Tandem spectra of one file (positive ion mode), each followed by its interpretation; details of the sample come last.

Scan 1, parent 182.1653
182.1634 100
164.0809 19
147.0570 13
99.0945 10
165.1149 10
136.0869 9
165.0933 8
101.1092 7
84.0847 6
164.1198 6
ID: No confident match or formula. It comes off at 18.3 min.

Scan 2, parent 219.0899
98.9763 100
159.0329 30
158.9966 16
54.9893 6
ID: Reads as metal adduct ion. It comes off at 18.5 min.

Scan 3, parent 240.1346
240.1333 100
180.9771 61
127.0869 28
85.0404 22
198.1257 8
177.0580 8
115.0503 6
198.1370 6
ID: By mass alone: 127.0869 C6H11N2O+, 115.0503 C4H7N2O2+, 85.0404 C3H5N2O+. It comes off at 18.8 min.

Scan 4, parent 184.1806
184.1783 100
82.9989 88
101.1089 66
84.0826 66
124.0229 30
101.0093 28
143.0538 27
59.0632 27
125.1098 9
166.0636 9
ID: Unknown. It comes off at 18.7 min.

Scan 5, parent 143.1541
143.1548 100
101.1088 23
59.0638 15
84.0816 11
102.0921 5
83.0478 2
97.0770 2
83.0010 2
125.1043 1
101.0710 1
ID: Ion formula probably C8H19N2+. The call may need more than this one scan. It comes off at 18.2 min.

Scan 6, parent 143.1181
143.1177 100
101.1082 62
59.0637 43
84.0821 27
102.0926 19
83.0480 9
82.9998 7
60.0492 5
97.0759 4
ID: Ion formula probably C7H15N2O+. The call may need more than this one scan. It comes off at 19.2 min.

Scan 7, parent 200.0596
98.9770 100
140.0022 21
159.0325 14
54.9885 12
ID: Probably not a sample metabolite as such: calcium adduct ion, CaC7H14NO3+. It comes off at 18.8 min.

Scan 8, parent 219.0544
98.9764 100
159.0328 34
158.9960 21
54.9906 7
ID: Reads as metal adduct ion. It comes off at 18.1 min.

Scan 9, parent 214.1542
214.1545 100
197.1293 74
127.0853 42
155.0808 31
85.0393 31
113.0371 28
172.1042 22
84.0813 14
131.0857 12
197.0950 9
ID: Ion formula probably C10H20N3O2+. The call may need more than this one scan. It comes off at 18.4 min.
Annotated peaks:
  214.1545 C10H20N3O2+ (precursor)
  197.1293 C10H17N2O2+ loss of NH3
  155.0808 C7H11N2O2+ loss of C3H9N
  85.0393 C3H5N2O+ loss of C7H15NO
  84.0813 C5H10N+ loss of C5H10N2O2

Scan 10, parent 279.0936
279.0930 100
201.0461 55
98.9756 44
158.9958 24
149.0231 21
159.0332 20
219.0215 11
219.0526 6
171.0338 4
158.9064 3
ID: [M+H]+ of C18H15OP: Triphenylphosphine oxide, O=P(c1ccccc1)(c1ccccc1)c1ccccc1, or an isomer much like it. It comes off at 17.9 min.

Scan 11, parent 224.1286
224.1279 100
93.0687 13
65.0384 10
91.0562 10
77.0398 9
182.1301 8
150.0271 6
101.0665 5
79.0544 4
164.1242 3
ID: Ion formula probably C12H18NO3+. It comes off at 17.9 min.

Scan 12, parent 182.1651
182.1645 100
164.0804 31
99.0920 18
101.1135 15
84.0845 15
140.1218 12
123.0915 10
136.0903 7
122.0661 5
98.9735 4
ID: Ion formula probably C10H20N3+. The call may need more than this one scan. It comes off at 18.8 min.

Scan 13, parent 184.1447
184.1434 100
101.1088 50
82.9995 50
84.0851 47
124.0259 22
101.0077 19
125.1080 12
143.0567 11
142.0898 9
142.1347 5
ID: Ion formula probably C9H18N3O+. Another ion of the same compound would help confirm this. It comes off at 18.3 min.

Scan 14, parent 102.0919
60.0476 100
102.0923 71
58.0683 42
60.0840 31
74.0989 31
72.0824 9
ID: Ion formula probably C5H12NO+. It comes off at 17.9 min.

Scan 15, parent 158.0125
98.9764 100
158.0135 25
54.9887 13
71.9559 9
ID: Reads as inorganic or metal-containing ion. It comes off at 18.6 min.

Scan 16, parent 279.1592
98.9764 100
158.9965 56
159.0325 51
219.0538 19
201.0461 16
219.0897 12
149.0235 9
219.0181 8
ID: Probably not a sample metabolite as such: calcium adduct ion, CaC10H27N2O4+. It comes off at 18.3 min.

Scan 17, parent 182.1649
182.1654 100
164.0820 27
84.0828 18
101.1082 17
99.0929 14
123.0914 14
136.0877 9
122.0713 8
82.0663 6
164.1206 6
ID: Ion formula probably C10H20N3+. The call may need more than this one scan. It comes off at 18.0 min.

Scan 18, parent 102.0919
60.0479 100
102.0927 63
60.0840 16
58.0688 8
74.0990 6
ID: Ion formula probably C5H12NO+. It comes off at 18.6 min.

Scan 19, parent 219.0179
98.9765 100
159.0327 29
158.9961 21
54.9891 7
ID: Reads as metal adduct ion. It comes off at 18.3 min.

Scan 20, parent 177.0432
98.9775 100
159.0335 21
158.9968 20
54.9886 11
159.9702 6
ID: Reads as metal adduct ion. It comes off at 18.6 min.

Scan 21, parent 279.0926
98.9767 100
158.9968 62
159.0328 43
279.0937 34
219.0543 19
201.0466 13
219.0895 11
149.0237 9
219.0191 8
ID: Ion formula C18H16OP+; adduct and structure open. Much of the strong signal is not assigned to this ion. It comes off at 18.6 min.

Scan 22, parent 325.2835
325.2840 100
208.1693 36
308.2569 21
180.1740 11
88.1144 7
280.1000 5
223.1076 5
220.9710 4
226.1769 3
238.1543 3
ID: Ion formula probably C19H37N2O2+. This scan alone may not settle the call. It comes off at 18.4 min.
Annotated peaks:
  325.2840 C19H37N2O2+ (precursor)
  208.1693 C13H22NO+ loss of C6H15NO
  180.1740 C12H22N+ loss of C7H15NO2

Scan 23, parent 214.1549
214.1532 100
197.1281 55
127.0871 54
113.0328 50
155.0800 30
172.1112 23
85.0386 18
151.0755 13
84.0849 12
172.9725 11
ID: Precursor loses NH3 to 197.1281. By mass alone: 127.0871 C6H11N2O+. It comes off at 18.8 min.

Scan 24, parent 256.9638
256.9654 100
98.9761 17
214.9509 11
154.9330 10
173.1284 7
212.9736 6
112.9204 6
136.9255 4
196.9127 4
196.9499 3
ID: Reads as inorganic or metal-containing ion. It comes off at 18.4 min.

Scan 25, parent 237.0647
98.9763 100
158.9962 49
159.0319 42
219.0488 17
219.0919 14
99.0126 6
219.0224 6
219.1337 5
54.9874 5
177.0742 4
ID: Reads as metal adduct ion. It comes off at 18.7 min.

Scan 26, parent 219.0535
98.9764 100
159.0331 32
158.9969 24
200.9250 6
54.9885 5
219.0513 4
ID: Reads as metal adduct ion. It comes off at 17.8 min.

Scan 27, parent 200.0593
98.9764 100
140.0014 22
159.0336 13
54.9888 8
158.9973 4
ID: Probably not a sample metabolite as such: calcium adduct ion, CaC7H14NO3+. It comes off at 18.1 min.

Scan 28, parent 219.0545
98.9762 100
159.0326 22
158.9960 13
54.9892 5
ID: Reads as metal adduct ion. It comes off at 19.0 min.

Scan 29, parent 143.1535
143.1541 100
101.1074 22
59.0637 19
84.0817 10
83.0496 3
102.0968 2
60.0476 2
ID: Likely formula C8H18N2 ([M+H]+, ion C8H19N2+). Likely class: Organonitrogen compounds. It comes off at 17.8 min.
Candidates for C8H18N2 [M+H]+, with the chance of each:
  N,N'-di(propan-2-yl)ethene-1,2-diamine, CC(C)NC=CNC(C)C: 0.09
  N,N'-di(propan-2-yl)ethanimidamide, CC(=NC(C)C)NC(C)C: 0.07
  not listed: 0.84
Annotated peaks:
  143.1541 C8H19N2+ (precursor)
  101.1074 C5H13N2+ loss of C3H6
  84.0817 C5H10N+ loss of C3H9N

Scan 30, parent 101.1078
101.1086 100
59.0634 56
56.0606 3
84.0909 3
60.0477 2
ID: Ion formula probably C5H13N2+. Possibly formed in the source. It comes off at 18.9 min.

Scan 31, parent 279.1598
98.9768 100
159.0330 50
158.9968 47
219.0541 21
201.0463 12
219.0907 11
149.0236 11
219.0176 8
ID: Probably not a sample metabolite as such: calcium adduct ion, CaC10H27N2O4+. It comes off at 18.8 min.

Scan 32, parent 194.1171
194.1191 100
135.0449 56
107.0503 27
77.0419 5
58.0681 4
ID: Ion formula C11H16NO2+; adduct and structure open. This scan alone may not settle the call. It comes off at 17.8 min.
Annotated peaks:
  194.1191 C11H16NO2+ (precursor)
  135.0449 C8H7O2+ loss of C3H9N

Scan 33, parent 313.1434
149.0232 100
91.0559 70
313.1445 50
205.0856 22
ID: Likely Benzyl butyl phthalate, CCCCOC(=O)c1ccccc1C(=O)OCc1ccccc1 or a close isomer (C19H20O4, [M+H]+). It comes off at 18.2 min.
Candidates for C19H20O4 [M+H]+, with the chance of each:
  Benzyl butyl phthalate, CCCCOC(=O)c1ccccc1C(=O)OCc1ccccc1: 0.45
  not listed: 0.55
Annotated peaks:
  313.1445 C19H21O4+ (precursor)
  205.0856 C12H13O3+ loss of C7H8O
  149.0232 C8H5O3+ loss of C11H16O

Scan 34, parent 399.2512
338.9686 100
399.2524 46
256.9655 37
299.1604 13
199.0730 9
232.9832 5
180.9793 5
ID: Ion formula probably C18H40O7P+. Much of the strong signal is not assigned to this ion. It comes off at 18.8 min.

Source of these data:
Study design: Mice fed a 5% ethanol diet for 10 days were injected with adenovirus expressing shRNA against Bmal1 or a control shRNA (Lacz) to test how Bmal1 knockdown affects liver metabolism. Liver tissue from each group was pooled. Pooled plasma, lipid standards and pooled experiment samples served as QC and standards.
Method: positive mode
Run type: pooled QC
Dataset: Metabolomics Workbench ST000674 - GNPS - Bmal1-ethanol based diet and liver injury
